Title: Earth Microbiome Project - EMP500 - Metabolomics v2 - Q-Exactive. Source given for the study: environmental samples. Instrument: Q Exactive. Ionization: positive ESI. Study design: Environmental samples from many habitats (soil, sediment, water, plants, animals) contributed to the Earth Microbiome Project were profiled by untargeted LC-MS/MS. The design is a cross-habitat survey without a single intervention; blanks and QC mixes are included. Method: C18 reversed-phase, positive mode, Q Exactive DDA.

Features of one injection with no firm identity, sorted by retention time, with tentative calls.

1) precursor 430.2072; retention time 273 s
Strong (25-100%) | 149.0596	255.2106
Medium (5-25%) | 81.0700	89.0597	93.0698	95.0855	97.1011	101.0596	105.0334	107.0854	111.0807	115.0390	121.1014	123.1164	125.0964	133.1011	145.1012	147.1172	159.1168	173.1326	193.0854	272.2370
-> Tentative composition C20H32NO9+. A better scan would help confirm this. (p = 0.83).
Annotated peaks: 255.2106: C19H27+; 193.0854: C11H13O3+; 173.1326: C13H17+; 159.1168: C12H15+; 149.0596: C9H9O2+; 147.1172: C11H15+; 145.1012: C11H13+; 125.0964: C8H13O+; 123.1164: C9H15+; 115.0390: C5H7O3+; 111.0807: C7H11O+; 107.0854: C8H11+; 105.0334: C7H5O+; 101.0596: C5H9O2+; 97.1011: C7H13+; 95.0855: C7H11+; 93.0698: C7H9+; 89.0597: C4H9O2+; 81.0700: C6H9+

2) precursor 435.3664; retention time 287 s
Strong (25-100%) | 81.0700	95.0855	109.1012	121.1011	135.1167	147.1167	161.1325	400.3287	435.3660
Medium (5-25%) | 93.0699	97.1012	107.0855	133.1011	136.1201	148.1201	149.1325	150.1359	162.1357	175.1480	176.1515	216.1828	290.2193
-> The ion is C27H48NO3+. Class: Steroids and steroid derivatives. What was isolated is the M+1 isotope of that ion. (p = 0.98)

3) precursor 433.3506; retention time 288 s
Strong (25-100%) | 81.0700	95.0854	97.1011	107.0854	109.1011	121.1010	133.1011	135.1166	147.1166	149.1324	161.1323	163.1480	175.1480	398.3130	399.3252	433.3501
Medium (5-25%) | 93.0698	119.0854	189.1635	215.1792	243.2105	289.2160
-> Precursor loses H2O + NH3 to 398.3130. Small ions: 163.1480 C12H19+, 161.1323 C12H17+, 149.1324 C11H17+, 147.1166 C11H15+, 135.1166 C10H15+, 119.0854 C9H11+, 109.1011 C8H13+, 107.0854 C8H11+, 97.1011 C7H13+, 95.0854 C7H11+, 93.0698 C7H9+, 81.0700 C6H9+. No formula scored well. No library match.
